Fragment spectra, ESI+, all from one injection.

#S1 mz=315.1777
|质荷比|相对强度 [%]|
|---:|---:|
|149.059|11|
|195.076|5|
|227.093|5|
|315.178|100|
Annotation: Tentative composition C14H28NaO6+. Elutes at 4.6 min.
Candidates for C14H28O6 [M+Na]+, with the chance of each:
Octyl beta-D-glucopyranoside, CCCCCCCCOC1OC(CO)C(O)C(O)C1O, p=0.11
something else, p=0.89

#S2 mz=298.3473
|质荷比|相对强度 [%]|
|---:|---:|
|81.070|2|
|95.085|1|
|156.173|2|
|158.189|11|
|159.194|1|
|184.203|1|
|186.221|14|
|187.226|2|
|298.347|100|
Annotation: Composition C20H44N+; not identified further. A better scan would help confirm this. Elutes at 7.3 min.

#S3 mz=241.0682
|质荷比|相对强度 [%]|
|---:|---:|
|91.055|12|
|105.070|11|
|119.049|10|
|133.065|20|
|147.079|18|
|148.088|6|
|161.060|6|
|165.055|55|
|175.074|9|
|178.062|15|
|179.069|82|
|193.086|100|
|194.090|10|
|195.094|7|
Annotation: Not annotated. Elutes at 3.8 min.

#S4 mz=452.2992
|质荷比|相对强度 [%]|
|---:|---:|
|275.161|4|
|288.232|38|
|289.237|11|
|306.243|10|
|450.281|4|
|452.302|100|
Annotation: Ranked ion formulas (unconfirmed): C25H42NO6+ 0.16. Elutes at 5.0 min.

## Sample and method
Organism: Homo sapiens
Acquired on: maXis
Preparation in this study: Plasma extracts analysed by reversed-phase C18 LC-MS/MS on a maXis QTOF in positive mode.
Material: blood plasma
Method: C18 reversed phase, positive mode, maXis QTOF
Study: ONR - Human-Plasma - QTOF
